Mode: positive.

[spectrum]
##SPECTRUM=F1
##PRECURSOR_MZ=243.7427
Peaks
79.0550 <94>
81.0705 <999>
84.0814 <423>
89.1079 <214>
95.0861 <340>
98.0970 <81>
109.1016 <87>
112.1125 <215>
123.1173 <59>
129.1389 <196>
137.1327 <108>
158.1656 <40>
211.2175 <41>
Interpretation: Not annotated. tR 514 s.

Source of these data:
Source given for the study: environmental samples
Mass spectrometer: Q Exactive
Preparation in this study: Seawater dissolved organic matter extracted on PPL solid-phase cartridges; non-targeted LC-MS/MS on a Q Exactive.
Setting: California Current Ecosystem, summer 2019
Extract: PPL solid-phase extraction
Material: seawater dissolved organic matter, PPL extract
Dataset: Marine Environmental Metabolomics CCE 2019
